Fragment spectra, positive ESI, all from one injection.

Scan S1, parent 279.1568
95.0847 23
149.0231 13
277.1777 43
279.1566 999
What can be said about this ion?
Tentative composition C14H24NaO4+. Eluted at 453 s.

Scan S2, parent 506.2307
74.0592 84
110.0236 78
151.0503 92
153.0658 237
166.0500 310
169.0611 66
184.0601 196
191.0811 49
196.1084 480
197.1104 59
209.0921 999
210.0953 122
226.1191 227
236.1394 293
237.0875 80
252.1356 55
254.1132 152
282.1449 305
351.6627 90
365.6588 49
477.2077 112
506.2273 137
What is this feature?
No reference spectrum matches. No formula scored well. Fragments with one fitting formula: 110.0236 C5H4NO2+, 74.0592 C3H8NO+. Eluted at 454 s.

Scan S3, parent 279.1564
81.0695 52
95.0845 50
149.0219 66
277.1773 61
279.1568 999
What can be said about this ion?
Tentative composition C14H24NaO4+. Eluted at 464 s.

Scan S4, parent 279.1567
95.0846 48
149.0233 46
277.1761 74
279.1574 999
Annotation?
Tentative composition C14H24NaO4+. Eluted at 467 s.

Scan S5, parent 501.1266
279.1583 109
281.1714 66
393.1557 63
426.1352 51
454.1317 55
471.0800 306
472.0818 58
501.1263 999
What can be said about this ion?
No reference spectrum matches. Formula candidates: C23H25N4O5S2+ 0.12. Eluted at 468 s.

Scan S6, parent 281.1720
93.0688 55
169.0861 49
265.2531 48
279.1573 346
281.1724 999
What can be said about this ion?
Likely formula C14H26O4 ([M+Na]+, ion C14H26NaO4+). Eluted at 471 s.

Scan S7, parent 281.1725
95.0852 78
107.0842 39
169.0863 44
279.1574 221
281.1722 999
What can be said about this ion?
Tentative composition C14H26NaO4+. Eluted at 472 s.

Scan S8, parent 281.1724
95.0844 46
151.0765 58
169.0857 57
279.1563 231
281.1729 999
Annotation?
Tentative composition C14H26NaO4+. Eluted at 473 s.

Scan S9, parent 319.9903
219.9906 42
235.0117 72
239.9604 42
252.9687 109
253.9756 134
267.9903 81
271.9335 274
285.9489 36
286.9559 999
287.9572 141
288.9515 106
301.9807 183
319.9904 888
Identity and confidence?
Reads as inorganic or metal-containing ion. Eluted at 500 s.

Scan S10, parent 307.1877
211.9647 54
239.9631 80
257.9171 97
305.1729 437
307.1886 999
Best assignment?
Tentative composition C16H28NaO4+. Eluted at 507 s.

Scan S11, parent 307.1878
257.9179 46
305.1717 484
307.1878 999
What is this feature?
Tentative composition C16H28NaO4+. Eluted at 508 s.

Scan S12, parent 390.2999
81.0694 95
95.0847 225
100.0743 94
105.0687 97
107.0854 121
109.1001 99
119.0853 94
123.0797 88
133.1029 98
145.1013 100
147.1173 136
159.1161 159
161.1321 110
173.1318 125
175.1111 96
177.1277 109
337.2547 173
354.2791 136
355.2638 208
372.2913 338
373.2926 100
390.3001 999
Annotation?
Likely formula C24H39NO3 ([M+H]+, ion C24H40NO3+). Eluted at 523 s.
Fragment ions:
81.0694: C6H9+
95.0847: C7H11+
105.0687: C8H9+
107.0854: C8H11+
109.1001: C8H13+
119.0853: C9H11+
123.0797: C8H11O+
145.1013: C11H13+
147.1173: C11H15+
159.1161: C12H15+
161.1321: C12H17+
173.1318: C13H17+
175.1111: C12H15O+
177.1277: C12H17O+
354.2791: C24H36NO+ (loss of 2 H2O)
355.2638: C24H35O2+ (loss of H2O + NH3)
390.3001: C24H40NO3+ precursor
Possible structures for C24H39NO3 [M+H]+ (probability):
CC(CCC(N)=O)C1CCC2C3C(=O)CC4CC(O)CCC4(C)C3CCC12C, p=0.13
CC(CCC(N)=O)C1CCC2C3CC(=O)C4CC(O)CCC4(C)C3CCC12C (in silico), p=0.11
something else, p=0.76

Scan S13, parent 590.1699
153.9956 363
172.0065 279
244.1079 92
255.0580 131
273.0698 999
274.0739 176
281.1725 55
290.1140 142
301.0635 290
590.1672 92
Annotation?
Tentative composition C29H28N5O7S+. Eluted at 528 s.
Fragment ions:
153.9956: C6H4NO2S+
172.0065: C6H6NO3S+
255.0580: C14H11N2OS+
590.1672: C29H28N5O7S+ precursor

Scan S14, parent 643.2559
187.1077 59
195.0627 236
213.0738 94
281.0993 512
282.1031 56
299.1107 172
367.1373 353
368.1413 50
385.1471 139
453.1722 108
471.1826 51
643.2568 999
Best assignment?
Likely CC(O)CC(=O)OC(C)CC(=O)OC(C)CC(=O)OC(C)CC(=O)OC(C)CC(=O)OC(C)CC(=O)OC(C)CC(=O)O (C28H44O15, [M+Na]+). Class: Carboxylic acids and derivatives. Eluted at 551 s.
Fragment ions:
187.1077: C11H16NaO+
195.0627: C8H12NaO4+
213.0738: C8H14NaO5+
281.0993: C12H18NaO6+
643.2568: C28H44NaO15+ precursor
Possible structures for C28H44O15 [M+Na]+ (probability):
CC(O)CC(=O)OC(C)CC(=O)OC(C)CC(=O)OC(C)CC(=O)OC(C)CC(=O)OC(C)CC(=O)OC(C)CC(=O)O, p=0.80
something else, p=0.20

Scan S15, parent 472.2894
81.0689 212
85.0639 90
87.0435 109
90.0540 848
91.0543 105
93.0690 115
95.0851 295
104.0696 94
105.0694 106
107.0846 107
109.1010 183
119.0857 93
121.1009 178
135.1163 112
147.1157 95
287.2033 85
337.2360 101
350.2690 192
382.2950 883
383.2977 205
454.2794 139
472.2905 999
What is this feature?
Likely formula C24H41NO8 ([M+H]+, ion C24H42NO8+). Class: Carboxylic acids and derivatives. Eluted at 556 s.
Fragment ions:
81.0689: C6H9+
85.0639: C5H9O+
87.0435: C4H7O2+
90.0540: C3H8NO2+
91.0543: C7H7+
93.0690: C7H9+
95.0851: C7H11+
104.0696: C4H10NO2+
105.0694: C8H9+
107.0846: C8H11+
109.1010: C8H13+
119.0857: C9H11+
121.1009: C9H13+
135.1163: C10H15+
147.1157: C11H15+
337.2360: C20H33O4+
350.2690: C21H36NO3+
382.2950: C22H40NO4+ (loss of C2H2O4)
454.2794: C24H40NO7+ (loss of H2O)
472.2905: C24H42NO8+ precursor

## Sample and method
Sample origin: Burkholderia cenocepacia
Instrument: impact II
Method: positive mode, impact II
Genotype: wild type
Strain: J2315
Medium: synthetic CF sputum medium (SCFM2)
Title: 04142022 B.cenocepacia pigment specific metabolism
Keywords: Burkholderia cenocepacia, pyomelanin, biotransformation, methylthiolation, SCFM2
